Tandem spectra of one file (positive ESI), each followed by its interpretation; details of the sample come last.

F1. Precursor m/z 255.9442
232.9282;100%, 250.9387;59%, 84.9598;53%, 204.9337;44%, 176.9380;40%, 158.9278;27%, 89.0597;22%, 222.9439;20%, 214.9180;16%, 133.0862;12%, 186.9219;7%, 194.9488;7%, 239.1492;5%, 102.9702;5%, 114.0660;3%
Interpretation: Reads as inorganic or metal-containing ion. RT = 3.0 min

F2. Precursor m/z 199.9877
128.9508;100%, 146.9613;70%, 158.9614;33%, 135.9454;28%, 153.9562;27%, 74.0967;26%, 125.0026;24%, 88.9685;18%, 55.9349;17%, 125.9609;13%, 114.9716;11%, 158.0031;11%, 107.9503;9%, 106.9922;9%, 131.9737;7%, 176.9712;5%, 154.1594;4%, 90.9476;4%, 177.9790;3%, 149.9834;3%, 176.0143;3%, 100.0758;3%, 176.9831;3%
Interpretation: Reads as inorganic or metal-containing ion. RT = 3.0 min

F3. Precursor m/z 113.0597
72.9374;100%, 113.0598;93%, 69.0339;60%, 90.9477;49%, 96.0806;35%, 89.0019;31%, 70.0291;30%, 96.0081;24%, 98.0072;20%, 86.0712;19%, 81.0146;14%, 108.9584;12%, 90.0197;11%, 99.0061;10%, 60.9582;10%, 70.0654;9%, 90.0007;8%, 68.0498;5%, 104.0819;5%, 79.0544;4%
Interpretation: The ion is C6H9O2+. Some main peaks are unassigned, so the spectrum may be mixed. RT = 2.9 min

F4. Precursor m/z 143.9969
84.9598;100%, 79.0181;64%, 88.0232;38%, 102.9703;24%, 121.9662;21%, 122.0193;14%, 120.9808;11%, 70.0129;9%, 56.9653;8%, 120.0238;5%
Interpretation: Reads as inorganic or metal-containing ion. A better scan would help confirm this. RT = 3.1 min

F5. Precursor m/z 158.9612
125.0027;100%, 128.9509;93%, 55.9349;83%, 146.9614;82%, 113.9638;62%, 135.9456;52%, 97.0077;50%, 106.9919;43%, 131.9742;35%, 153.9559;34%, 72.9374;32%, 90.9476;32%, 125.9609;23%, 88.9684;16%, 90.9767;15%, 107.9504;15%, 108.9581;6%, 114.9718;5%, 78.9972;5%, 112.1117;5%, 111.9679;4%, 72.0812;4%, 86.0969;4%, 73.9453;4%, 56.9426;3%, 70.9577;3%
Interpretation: Reads as inorganic or metal-containing ion. RT = 3.3 min

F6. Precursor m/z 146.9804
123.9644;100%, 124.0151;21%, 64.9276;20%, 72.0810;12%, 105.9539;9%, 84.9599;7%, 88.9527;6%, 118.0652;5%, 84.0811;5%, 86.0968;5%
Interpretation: Formula: undetermined. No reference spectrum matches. RT = 3.0 min

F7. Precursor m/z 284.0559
284.0558;100% (precursor), 240.0660;14% (C9H15NNaO3S+ loss of CO2), 89.0598;6% (C4H9O2+ loss of C6H6NNaO3S), 177.0216;4% (C6H9O4S+ loss of C4H6NNaO), 98.0523;4%, 85.9696;4% (C2NOS+ loss of C8H15NaO4)
Interpretation: Ion C10H15NNaO5S+, likely [M+Na]+ of C10H15NO5S; structure open. A better scan would help confirm this. RT = 3.1 min

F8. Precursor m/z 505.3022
229.1548;100% (C11H21N2O3+), 70.0654;64% (C4H8N+), 136.0757;20% (C8H10NO+), 86.0965;12% (C5H12N+), 249.1595;8% (C14H21N2O2+), 230.1582;6%, 183.1491;4% (C10H19N2O+)
Interpretation: Tentatively CCC(C)C(NC(=O)C1CCCN1C(=O)C(NC(=O)C(N)Cc1ccc(O)cc1)C(C)CC)C(=O)O or a related isomer (C26H40N4O6, [M+H]+). RT = 3.1 min

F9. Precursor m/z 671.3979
70.0655;100% (C4H8N+), 358.1977;82% (C16H28N3O6+), 227.1028;56% (C10H15N2O4+), 199.1079;48% (C9H15N2O3+), 185.1650;35% (C10H21N2O+), 86.0965;27% (C5H12N+), 213.1598;25% (C11H21N2O2+), 243.1337;23% (C11H19N2O4+), 72.0811;19% (C4H10N+), 215.1393;11% (C10H19N2O3+), 459.2444;10% (C20H35N4O8+), 197.1284;8% (C10H17N2O2+), 359.2028;8%, 153.1024;5% (C8H13N2O+), 74.0604;5% (C3H8NO+), 314.2076;5% (C15H28N3O4+), 171.1127;5% (C8H15N2O2+), 261.1444;5% (C11H21N2O5+), 181.0972;5% (C9H13N2O2+), 340.1882;5%, 102.0551;4%, 310.1399;4%, 84.0812;3%, 132.1018;3%, 84.0445;3%
Interpretation: Ion C31H55N6O10+, likely [M+H]+ of C31H54N6O10; structure open. RT = 3.2 min

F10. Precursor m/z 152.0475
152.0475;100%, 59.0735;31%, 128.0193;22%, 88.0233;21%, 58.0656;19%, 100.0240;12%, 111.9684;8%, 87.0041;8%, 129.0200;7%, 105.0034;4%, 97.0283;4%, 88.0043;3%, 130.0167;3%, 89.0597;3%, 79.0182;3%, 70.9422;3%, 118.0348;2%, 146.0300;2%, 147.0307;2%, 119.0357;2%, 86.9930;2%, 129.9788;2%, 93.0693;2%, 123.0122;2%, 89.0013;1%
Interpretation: Tentative composition C6H11KNO+. This ion alone may not settle the call. RT = 3.1 min

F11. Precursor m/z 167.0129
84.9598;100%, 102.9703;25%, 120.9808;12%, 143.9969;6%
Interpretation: Reads as inorganic or metal-containing ion. RT = 2.9 min

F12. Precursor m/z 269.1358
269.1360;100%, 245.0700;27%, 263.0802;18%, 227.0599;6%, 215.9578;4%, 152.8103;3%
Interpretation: Tentative composition C12H22NaO5+. This ion alone may not settle the call. RT = 3.2 min

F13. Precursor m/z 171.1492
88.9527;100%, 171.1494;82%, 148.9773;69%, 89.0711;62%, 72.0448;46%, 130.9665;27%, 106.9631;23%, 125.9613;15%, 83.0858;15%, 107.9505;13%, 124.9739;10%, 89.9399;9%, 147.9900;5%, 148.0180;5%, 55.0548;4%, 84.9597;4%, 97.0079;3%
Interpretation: Ion C9H19N2O+, likely [M+H]+ of C9H18N2O; structure open. Some main peaks are unassigned, so the spectrum may be mixed. RT = 3.2 min

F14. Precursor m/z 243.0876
243.0877;100% (precursor), 216.0773;14% (C11H10N3O2+ loss of HCN), 172.0871;13% (C10H10N3+ loss of C2HNO2), 200.0831;4%, 86.0965;2%, 174.1025;2%, 209.8423;1%, 197.0141;1%, 114.1029;1%, 66.9732;1%, 58.0081;1%, 59.0445;1%
Interpretation: [M+H]+ of C12H10N4O2; probably lumichrome, Cc1cc2nc3[nH]c(=O)[nH]c(=O)c3nc2cc1C or a near isomer. A better scan would help confirm this. RT = 3.2 min.
Possible structures for C12H10N4O2 [M+H]+ (probability): lumichrome, Cc1cc2nc3[nH]c(=O)[nH]c(=O)c3nc2cc1C 0.43; Cc1cc(C)c2nc3c(=O)[nH][nH]c(=O)c3nc2c1 0.05; 6,9-dimethyl-1H-benzo[g]pteridine-2,4-dione, Cc1ccc(C)c2nc3c(=O)[nH]c(=O)[nH]c3nc12 0.05; none of these 0.47

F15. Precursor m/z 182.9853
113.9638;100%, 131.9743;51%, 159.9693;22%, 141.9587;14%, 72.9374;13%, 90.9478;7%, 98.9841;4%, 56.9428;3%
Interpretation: Reads as inorganic or metal-containing ion. RT = 3.2 min

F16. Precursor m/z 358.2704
86.0966;100% (C5H12N+), 199.1807;46% (C11H23N2O+ loss of C7H13NO3), 227.1758;20% (C12H23N2O2+ loss of C6H13NO2), 72.0812;7% (C4H10N+), 245.1861;3%
Interpretation: Ion C18H36N3O4+, likely [M+H]+ of C18H35N3O4; structure open. RT = 3.3 min.
Possible structures for C18H35N3O4 [M+H]+ (probability): Leu-leu-leu, CC(C)CC(N)C(=O)NC(CC(C)C)C(=O)NC(CC(C)C)C(=O)O 0.15; Ile-Ile-Ile, CCC(C)C(N)C(=O)NC(C(=O)NC(C(=O)O)C(C)CC)C(C)CC 0.04; none of these 0.81

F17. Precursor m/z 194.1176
194.1177;100% (precursor), 135.0441;56% (C8H7O2+ loss of C3H9N), 58.0656;16% (C3H8N+ loss of C8H8O2), 107.0492;3% (C7H7O+ loss of C4H9NO), 89.0597;2%, 136.0473;2%
Interpretation: [M]+ of C11H16NO2; best candidate, uncertain: (4-carboxyphenyl)methyl-trimethylazanium, C[N+](C)(C)Cc1ccc(C(=O)O)cc1. RT = 3.0 min.
Possible structures for C11H16NO2 [M]+ (probability): (4-carboxyphenyl)methyl-trimethylazanium, C[N+](C)(C)Cc1ccc(C(=O)O)cc1 0.58; (3-carboxyphenyl)methyl-trimethylazanium, C[N+](C)(C)Cc1cccc(C(=O)O)c1 0.06; none of these 0.36

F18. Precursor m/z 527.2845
527.2837;100% (precursor), 70.0655;87% (C4H8N+), 300.1913;68% (C14H26N3O4+), 169.0972;65% (C8H13N2O2+), 414.2006;60% (C20H29N3NaO5+ loss of C6H11NO), 141.1023;42% (C7H13N2O+), 317.1479;33% (C15H22N2NaO4+), 86.0964;24% (C5H12N+), 201.1235;16% (C9H17N2O3+), 138.0527;14% (C5H9NNaO2+), 203.1397;12% (C9H19N2O3+), 72.0811;6% (C4H10N+), 326.1705;4% (C15H24N3O5+), 415.2043;4%, 110.0713;4% (C5H8N3+), 129.1023;4% (C6H13N2O+), 214.0478;4% (C10H9NNaO3+), 84.0444;3%, 204.0629;3%, 84.0813;3%, 300.7830;3%, 58.8998;3%, 335.2720;3%
Interpretation: Tentatively CCC(C)C(NC(=O)C1CCCN1C(=O)C(NC(=O)C(N)Cc1ccc(O)cc1)C(C)CC)C(=O)O or a related isomer (C26H40N4O6, [M+Na]+). This ion alone may not settle the call. RT = 3.1 min

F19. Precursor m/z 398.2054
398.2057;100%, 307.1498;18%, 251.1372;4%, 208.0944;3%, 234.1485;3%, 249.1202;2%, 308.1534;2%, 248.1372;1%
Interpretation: Tentative formulas, best first: C20H29N3NaO4+ (100% of fragment height). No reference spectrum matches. RT = 3.3 min
